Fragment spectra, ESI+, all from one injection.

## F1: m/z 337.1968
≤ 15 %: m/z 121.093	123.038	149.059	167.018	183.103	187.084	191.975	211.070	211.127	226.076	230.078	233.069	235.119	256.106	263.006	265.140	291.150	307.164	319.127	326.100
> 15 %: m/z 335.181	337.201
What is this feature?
Formula candidates: C14H29N2O7+ 0.08. Observed at 173 s.

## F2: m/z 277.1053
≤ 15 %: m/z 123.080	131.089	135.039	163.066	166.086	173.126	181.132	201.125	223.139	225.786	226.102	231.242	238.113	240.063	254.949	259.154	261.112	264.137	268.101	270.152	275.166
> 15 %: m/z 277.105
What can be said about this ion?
Composition C13H18NaO5+; not identified further. This ion alone may not settle the call. Observed at 180 s.

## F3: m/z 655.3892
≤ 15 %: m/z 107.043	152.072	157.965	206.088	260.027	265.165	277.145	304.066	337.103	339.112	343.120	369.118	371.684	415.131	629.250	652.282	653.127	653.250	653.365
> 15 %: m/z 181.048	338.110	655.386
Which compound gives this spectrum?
Unassigned. Observed at 187 s.

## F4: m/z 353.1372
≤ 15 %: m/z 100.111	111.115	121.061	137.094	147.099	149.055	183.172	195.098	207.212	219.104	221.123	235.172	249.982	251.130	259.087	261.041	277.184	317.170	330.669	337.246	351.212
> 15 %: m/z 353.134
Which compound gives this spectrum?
Low-mass fragments fit 111.115 C8H15+, 100.111 C6H14N+. Observed at 243 s.

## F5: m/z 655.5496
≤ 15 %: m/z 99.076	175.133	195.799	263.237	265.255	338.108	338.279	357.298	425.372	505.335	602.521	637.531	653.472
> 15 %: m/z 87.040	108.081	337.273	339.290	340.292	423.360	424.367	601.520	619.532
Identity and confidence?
Precursor loses 3 H2O to 601.520. Low-mass fragments fit 108.081 C7H10N+. Observed at 363 s.

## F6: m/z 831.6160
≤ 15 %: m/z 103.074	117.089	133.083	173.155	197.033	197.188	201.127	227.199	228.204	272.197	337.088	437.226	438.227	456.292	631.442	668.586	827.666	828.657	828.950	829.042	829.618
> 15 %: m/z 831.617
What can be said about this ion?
Best ion formula, uncertain: C48H88KO8+. This ion alone may not settle the call. Observed at 402 s.

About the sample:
Organism: Homo sapiens
Instrument: maXis
Clinical group: healthy
Material: skin
Data set: DrugMetabolism
Accession: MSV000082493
